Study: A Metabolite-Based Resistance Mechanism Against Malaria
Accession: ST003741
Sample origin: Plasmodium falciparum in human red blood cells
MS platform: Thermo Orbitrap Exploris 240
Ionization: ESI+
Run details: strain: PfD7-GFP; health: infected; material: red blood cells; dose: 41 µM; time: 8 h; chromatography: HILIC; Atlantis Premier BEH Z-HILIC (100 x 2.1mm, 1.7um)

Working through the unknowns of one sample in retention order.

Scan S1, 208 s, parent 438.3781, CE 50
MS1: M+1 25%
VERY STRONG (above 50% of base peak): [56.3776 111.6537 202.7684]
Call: Tentative composition C23H52NO6+. This scan alone may not settle the call. Much of the strong signal is not assigned to this ion.

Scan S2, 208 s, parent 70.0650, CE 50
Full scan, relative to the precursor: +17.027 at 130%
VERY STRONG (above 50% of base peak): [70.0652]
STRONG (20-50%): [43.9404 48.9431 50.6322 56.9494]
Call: The ion is C4H8N+. Possibly formed in the source. Much of the strong signal is not assigned to this ion.

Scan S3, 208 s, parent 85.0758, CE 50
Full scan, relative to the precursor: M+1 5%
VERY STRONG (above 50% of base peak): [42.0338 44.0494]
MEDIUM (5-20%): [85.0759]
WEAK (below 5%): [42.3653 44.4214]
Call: The ion is C4H9N2+.
Assigned peaks: 42.0338 C2H4N+ loss of C2H5N | 44.0494 C2H6N+ loss of C2H3N | 85.0759 precursor

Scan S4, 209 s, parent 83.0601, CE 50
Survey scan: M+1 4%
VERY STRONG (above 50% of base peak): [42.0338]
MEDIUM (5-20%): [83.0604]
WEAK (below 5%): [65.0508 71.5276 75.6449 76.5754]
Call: The ion is C4H7N2+. This scan alone may not settle the call.
Assigned peaks: 42.0338 C2H4N+ loss of C2H3N | 83.0604 precursor

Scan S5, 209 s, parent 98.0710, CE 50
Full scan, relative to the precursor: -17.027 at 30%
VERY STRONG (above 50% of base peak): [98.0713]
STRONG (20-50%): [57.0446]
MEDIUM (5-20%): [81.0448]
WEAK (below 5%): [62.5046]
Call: The ion is C4H8N3+.
Assigned peaks: 57.0446 C2H5N2+ loss of C2H3N | 81.0448 C4H5N2+ loss of NH3 | 98.0713 precursor

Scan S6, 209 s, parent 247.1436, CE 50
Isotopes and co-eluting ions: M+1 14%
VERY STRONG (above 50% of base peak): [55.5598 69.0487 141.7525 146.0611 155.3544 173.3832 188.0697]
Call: Tentative composition C14H19N2O2+. Much of the strong signal is not assigned to this ion.

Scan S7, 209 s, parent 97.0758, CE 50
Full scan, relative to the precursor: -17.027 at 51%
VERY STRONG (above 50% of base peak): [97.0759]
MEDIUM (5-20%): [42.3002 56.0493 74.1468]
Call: The ion is C5H9N2+. This scan alone may not settle the call.

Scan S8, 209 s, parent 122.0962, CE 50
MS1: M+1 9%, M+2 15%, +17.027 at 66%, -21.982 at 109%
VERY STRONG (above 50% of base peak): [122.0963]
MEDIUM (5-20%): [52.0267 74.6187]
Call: Tentative composition C8H12N+. This scan alone may not settle the call.

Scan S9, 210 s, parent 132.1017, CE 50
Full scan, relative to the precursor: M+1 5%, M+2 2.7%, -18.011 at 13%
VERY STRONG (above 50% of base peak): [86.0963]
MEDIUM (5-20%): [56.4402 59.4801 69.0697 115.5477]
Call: Tentatively Isoleucine, CCC(C)C(N)C(=O)O or a related isomer (C6H13NO2, [M+H]+). Likely class: Carboxylic acids and derivatives.
Assigned peaks: 69.0697 C5H9+ loss of CH5NO2 | 86.0963 C5H12N+ loss of CH2O2
Possible structures for C6H13NO2 [M+H]+ (probability): Isoleucine, CCC(C)C(N)C(=O)O 0.30 | Leucine, CC(C)CC(N)C(=O)O 0.09 | Norleucine, CCCCC(N)C(=O)O 0.03 | other 0.58

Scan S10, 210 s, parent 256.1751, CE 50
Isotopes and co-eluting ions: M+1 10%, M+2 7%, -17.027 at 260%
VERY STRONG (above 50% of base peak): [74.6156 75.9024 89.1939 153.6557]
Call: The ion is C10H26NO6+. This ion alone may not settle the call. Much of the strong signal is not assigned to this ion.

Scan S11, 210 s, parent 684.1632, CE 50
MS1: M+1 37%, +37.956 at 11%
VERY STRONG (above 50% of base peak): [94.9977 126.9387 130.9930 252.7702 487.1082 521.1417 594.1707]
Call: Reads as siloxane background ion. This scan alone may not settle the call.

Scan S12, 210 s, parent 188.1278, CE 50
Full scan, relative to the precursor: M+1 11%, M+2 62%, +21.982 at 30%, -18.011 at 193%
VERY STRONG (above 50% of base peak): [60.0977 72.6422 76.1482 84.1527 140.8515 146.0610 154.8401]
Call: Tentative composition C9H18NO3+. Much of the strong signal is not assigned to this ion.

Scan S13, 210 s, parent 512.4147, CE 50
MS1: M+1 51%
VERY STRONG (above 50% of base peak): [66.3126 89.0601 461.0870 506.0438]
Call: Tentative composition C26H58NO8+. Much of the strong signal is not assigned to this ion.

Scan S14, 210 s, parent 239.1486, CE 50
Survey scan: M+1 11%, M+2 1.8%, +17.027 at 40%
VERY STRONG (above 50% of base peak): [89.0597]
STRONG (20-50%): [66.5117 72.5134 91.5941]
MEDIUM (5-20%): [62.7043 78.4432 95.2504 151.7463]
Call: The ion is C10H23O6+. This scan alone may not settle the call. Much of the strong signal is not assigned to this ion.

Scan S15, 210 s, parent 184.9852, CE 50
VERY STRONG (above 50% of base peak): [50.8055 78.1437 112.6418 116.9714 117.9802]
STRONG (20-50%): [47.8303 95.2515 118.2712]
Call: Reads as inorganic or metal-containing ion. This scan alone may not settle the call.

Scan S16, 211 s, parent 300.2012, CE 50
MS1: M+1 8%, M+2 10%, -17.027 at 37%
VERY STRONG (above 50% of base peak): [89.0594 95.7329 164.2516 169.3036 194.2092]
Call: The ion is C12H30NO7+. This scan alone may not settle the call. Much of the strong signal is not assigned to this ion.

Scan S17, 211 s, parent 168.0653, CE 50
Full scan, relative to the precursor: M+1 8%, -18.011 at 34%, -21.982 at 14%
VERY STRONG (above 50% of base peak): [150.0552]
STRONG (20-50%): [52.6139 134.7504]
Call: Likely formula C8H9NO3 ([M+H]+, ion C8H10NO3+). This scan alone may not settle the call.
Assigned peaks: 150.0552 C8H8NO2+ loss of H2O
Possible structures for C8H9NO3 [M+H]+ (probability): Pyridoxal, Cc1ncc(CO)c(C=O)c1O 0.26 | other 0.74

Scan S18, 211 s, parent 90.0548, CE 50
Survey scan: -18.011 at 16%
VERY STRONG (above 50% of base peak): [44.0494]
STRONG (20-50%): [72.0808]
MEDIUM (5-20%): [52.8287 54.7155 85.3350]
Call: Tentatively Alanine, CC(N)C(=O)O (C3H7NO2, [M+H]+). Likely class: Carboxylic acids and derivatives.
Assigned peaks: 44.0494 C2H6N+ loss of CH2O2
Possible structures for C3H7NO2 [M+H]+ (probability): Alanine, CC(N)C(=O)O 0.51 | Sarcosine, CNCC(=O)O 0.13 | other 0.36

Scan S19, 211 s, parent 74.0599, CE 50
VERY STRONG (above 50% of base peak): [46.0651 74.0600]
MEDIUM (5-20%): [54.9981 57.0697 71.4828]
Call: The ion is C3H8NO+. The spectrum may be mixed.
Assigned peaks: 46.0651 C2H8N+ loss of CO | 74.0600 precursor
Possible structures for C3H7NO [M+H]+ (probability): Dimethylformamide, CN(C)C=O 0.08 | N-Methylacetamide, CNC(C)=O 0.05 | Propanamide, CCC(N)=O 0.04 | 2-methyloxiran-2-amine, CC1(N)CO1 0.04 | other 0.79
